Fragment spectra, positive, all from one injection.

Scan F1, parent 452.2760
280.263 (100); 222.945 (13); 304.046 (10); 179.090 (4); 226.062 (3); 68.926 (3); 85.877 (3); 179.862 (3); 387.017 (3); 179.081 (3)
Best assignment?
Formula candidates: C21H43NO7P+, score 0.24. Eluted at 13.5 min.

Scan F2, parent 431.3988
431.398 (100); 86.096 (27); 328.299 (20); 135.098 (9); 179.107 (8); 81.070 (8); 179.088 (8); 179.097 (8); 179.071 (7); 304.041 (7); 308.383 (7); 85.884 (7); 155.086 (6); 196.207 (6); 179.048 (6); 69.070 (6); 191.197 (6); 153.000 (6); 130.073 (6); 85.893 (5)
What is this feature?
Best ion formula, uncertain: C28H51N2O+. Eluted at 13.6 min.

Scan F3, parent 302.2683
62.060 (100) C2H8NO+; 284.258 (67) C17H34NO2+ (loss of H2O); 179.086 (8); 85.877 (8); 179.095 (8); 173.150 (8); 157.031 (7); 169.186 (7); 217.901 (7); 105.051 (7); 107.032 (6)
Identity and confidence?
Likely formula C17H35NO3 ([M+H]+, ion C17H36NO3+). Eluted at 13.7 min.
Structure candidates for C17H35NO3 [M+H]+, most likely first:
  CCCCCCCCCCCCC(O)CC(=O)NCCO (in silico): 17%
  2-dodecyl-5-(hydroxymethyl)pyrrolidine-3,4-diol, CCCCCCCCCCCCC1NC(CO)C(O)C1O: 5%
  2-(hydroxymethyl)-6-undecylpiperidine-3,4-diol, CCCCCCCCCCCC1CC(O)C(O)C(CO)N1: 3%
  not listed: 75%

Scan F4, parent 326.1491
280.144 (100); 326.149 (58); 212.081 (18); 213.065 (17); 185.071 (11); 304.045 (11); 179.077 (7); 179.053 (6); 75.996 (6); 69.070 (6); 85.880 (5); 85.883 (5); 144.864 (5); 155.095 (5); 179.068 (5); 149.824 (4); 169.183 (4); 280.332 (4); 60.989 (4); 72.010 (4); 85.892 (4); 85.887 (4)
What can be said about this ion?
Neutral losses: CH2O2 to 280.144. Formula candidates: C18H20N3O3+, score 0.76. If right, neutral C18H19N3O3, [M+H]+. Assuming C18H20N3O3+: peaks explained: 280.144 C17H18N3O+, 213.065 C12H9N2O2+, 212.081 C12H10N3O+, 185.071 C11H9N2O+, 69.070 C5H9+. Eluted at 13.7 min.

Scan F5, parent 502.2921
330.278 (100) C22H36NO+ (loss of C3H9O6P); 225.931 (11); 179.087 (11); 85.879 (8); 304.041 (8); 174.968 (8); 85.876 (7); 221.982 (6); 334.960 (6)
Annotation?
Best ion formula, uncertain: C25H45NO7P+. Likely class: Glycerophospholipids. Eluted at 13.7 min.
Structure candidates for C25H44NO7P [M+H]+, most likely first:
  GP-NAE 20:4, CCCCCC=CCC=CCC=CCC=CCCCC(=O)NCCOP(=O)(O)OCC(O)CO: 46%
  not listed: 54%

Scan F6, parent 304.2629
304.262 (100) precursor; 60.045 (65) C2H6NO+; 98.060 (14) C5H8NO+; 286.273 (10); 268.263 (6); 69.070 (5) C5H9+; 93.070 (5) C7H9+; 155.089 (5); 179.103 (5); 95.085 (4) C7H11+; 55.055 (4) C4H7+; 67.055 (4) C5H7+; 169.185 (4); 179.043 (4); 211.095 (4); 179.061 (4); 121.101 (4) C9H13+ (loss of C11H21NO); 97.101 (4) C7H13+; 179.093 (4); 276.132 (4); 81.070 (3) C6H9+; 123.068 (3); 169.193 (3); 132.139 (3); 138.090 (3) C8H12NO+ (loss of C12H22)
Identity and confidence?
Best ion formula, uncertain: C20H34NO+. Eluted at 13.7 min.

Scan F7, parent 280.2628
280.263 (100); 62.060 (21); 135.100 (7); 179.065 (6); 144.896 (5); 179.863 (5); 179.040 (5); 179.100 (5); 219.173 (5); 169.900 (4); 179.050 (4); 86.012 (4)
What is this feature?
Best ion formula, uncertain: C18H34NO+. Eluted at 13.7 min.

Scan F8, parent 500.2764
328.263 (100) C22H34NO+ (loss of C3H9O6P); 179.082 (13) C7H16O3P+; 179.044 (11); 500.275 (10) precursor; 304.043 (9); 85.879 (9); 91.054 (8) C7H7+; 179.112 (8); 179.029 (7); 137.153 (7); 94.113 (7); 201.104 (7); 462.193 (7); 241.745 (7); 124.074 (7); 124.080 (7); 98.060 (6) C5H8NO+
What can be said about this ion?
[M+H]+ of C25H42NO7P; a weak lead is CCC=CCC=CCC=CCC=CCC=CCCCC(=O)NCCOP(=O)(O)OCC(O)CO or something close to it. Eluted at 13.9 min.
Structure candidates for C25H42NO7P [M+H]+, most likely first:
  CCC=CCC=CCC=CCC=CCC=CCCCC(=O)NCCOP(=O)(O)OCC(O)CO: 56%
  not listed: 44%

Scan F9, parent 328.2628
328.263 (100) precursor; 98.060 (14) C5H8NO+; 67.055 (13) C5H7+; 81.070 (8) C6H9+; 79.054 (7) C6H7+; 93.070 (6) C7H9+; 91.054 (6) C7H7+; 119.085 (5) C9H11+; 86.060 (4) C4H8NO+; 69.070 (3) C5H9+; 152.107 (3) C9H14NO+ (loss of C13H20); 304.050 (3); 105.069 (3) C8H9+; 107.085 (3) C8H11+; 95.085 (3) C7H11+; 55.055 (3) C4H7+; 155.091 (2); 85.884 (2); 179.077 (2); 124.074 (2); 57.966 (2); 82.066 (2); 135.098 (2); 85.881 (2); 179.067 (2); 75.993 (2); 109.955 (2); 70.984 (1)
What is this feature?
Likely formula C22H33NO ([M+H]+, ion C22H34NO+). Eluted at 13.9 min.
Structure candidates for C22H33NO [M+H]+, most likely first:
  CCC=CCC=CCC=CCC=CCC=CCCCC1=NCCO1 (in silico): 14%
  not listed: 86%

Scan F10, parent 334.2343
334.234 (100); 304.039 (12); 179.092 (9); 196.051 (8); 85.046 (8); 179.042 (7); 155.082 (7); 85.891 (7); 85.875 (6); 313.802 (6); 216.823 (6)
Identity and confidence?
Composition C18H33NNaO3+; not identified further. Another ion of the same compound would help confirm this. Eluted at 14.0 min.

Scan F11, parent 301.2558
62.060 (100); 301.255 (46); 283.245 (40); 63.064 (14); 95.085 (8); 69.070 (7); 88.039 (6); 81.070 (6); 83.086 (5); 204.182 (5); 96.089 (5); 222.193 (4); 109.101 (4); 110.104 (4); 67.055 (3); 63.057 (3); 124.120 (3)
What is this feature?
A weak lead: NAE 15:1;O, C17H33NO3, [M+H]+. The selected precursor is its M+1 isotope peak. Eluted at 14.1 min.

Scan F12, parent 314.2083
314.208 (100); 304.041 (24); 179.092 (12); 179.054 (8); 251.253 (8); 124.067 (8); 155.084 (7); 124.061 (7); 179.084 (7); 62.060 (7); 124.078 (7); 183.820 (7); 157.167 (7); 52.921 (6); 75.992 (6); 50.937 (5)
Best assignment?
Composition C18H29NNaO2+; not identified further. Another ion of the same compound would help confirm this. Eluted at 14.1 min.

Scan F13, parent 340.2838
62.060 (100) C2H8NO+; 322.273 (22) C20H36NO2+ (loss of H2O); 261.221 (10) C18H29O+ (loss of C2H9NO2); 81.070 (7) C6H9+; 95.085 (6) C7H11+; 243.210 (6) C18H27+ (loss of C2H11NO3); 67.055 (6) C5H7+; 109.101 (5) C8H13+; 177.163 (5) C13H21+ (loss of C7H17NO3); 93.070 (5) C7H9+; 135.116 (5) C10H15+; 340.283 (4) precursor; 107.085 (4) C8H11+; 57.070 (4); 121.101 (4); 219.210 (3); 145.100 (3)
Best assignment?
A weak lead: NAE 18:1;O2, C20H39NO4, [M+H-H2O]+. Eluted at 14.1 min.

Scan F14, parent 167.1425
84.960 (100); 149.132 (57) C11H17+ (loss of H2O); 69.070 (55) C5H9+ (loss of C6H10O); 167.143 (47) precursor; 107.085 (34) C8H11+ (loss of C3H8O); 83.086 (32) C6H11+ (loss of C5H8O); 93.070 (31) C7H9+ (loss of C4H10O); 95.085 (19) C7H11+ (loss of C4H8O); 55.055 (18) C4H7+ (loss of C7H12O); 81.070 (17) C6H9+ (loss of C5H10O); 111.080 (15) C7H11O+ (loss of C4H8); 109.101 (15) C8H13+ (loss of C3H6O); 97.065 (13) C6H9O+ (loss of C5H10); 121.101 (13) C9H13+ (loss of C2H6O); 57.034 (11) C3H5O+ (loss of C8H14); 67.055 (10) C5H7+ (loss of C6H12O); 125.986 (9); 102.970 (8); 79.054 (7) C6H7+ (loss of C5H12O); 100.076 (7); 97.101 (7) C7H13+ (loss of C4H6O); 123.117 (6) C9H15+ (loss of C2H4O); 57.070 (6) C4H9+ (loss of C7H10O); 155.074 (5); 125.096 (5) C8H13O+ (loss of C3H6); 94.090 (5); 71.050 (5) C4H7O+ (loss of C7H12); 135.916 (4); 116.072 (4); 94.086 (4)
Best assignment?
Composition C11H19O+; not identified further. Eluted at 14.4 min.

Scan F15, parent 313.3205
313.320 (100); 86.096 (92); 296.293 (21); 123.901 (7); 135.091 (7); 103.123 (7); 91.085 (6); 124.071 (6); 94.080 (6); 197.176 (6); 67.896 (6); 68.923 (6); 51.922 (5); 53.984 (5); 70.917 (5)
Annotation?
Neutral losses: NH3 to 296.293. Formula candidates: C19H41N2O+, score 0.94. If right, neutral C19H40N2O, [M+H]+. Assuming C19H41N2O+: fragments: 296.293 C19H38NO+, 103.123 C5H15N2+, 86.096 C5H12N+. Eluted at 14.4 min.

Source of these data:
Run type: pooled QC
Method: positive ionization, MS/MS, C18 HPLC-HRMS
Project: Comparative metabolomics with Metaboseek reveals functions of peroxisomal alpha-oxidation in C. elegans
Tags: metabolomics, C. elegans, alpha-oxidation, beta-oxidation, peroxisome, comparative
